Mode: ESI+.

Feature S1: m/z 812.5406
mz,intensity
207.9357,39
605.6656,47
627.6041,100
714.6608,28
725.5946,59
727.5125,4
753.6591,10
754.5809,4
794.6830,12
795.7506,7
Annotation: Ion formula probably C44H79NO10P+. Some main peaks are unassigned, so the spectrum may be mixed. RT = 2328 s

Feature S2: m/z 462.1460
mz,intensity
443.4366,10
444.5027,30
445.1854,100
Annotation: Ion formula probably C22H30ClNNaO4S+. A better scan would help confirm this. Some main peaks are unassigned, so the spectrum may be mixed. RT = 2331 s

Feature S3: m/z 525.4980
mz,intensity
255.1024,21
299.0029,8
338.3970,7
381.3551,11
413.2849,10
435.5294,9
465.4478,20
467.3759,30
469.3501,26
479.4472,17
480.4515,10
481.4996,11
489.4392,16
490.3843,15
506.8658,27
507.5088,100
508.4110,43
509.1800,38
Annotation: Ion formula probably C32H65N2O3+. A better scan would help confirm this. RT = 2338 s

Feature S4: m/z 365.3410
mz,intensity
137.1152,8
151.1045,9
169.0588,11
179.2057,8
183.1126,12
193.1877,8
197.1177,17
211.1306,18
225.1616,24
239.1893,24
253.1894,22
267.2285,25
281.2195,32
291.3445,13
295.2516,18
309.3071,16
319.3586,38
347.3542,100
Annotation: Composition C24H45O2+; not identified further. A better scan would help confirm this. Some main peaks are unassigned, so the spectrum may be mixed. RT = 2341 s

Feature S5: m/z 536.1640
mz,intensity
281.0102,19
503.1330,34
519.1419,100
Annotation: Likely siloxane background ion. A better scan would help confirm this. RT = 2350 s

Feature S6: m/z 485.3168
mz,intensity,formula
373.1917,13,C22H30O3P+ loss of C8H16
429.2538,100,C26H38O3P+ loss of C4H8
485.3162,15,precursor
Annotation: Ion formula probably C30H46O3P+. Class: Benzene and substituted derivatives. RT = 2350 s

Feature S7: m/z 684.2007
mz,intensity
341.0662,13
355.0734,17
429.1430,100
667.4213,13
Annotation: Likely siloxane background ion. A better scan would help confirm this. RT = 2354 s

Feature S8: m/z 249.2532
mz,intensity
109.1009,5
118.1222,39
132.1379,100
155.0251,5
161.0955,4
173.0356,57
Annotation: Small ions: 132.1379 C7H18NO+, 118.1222 C6H16NO+. Formula: undetermined. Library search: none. RT = 2373 s

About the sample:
Organism: Homo sapiens
Acquired on: LTQ Orbitrap Velos
This injection: material: primary lung fibroblasts; treatment: mock infection (control); method: lipidomics LC-MS/MS, HSST3 column, positive mode; time: 0 h
Data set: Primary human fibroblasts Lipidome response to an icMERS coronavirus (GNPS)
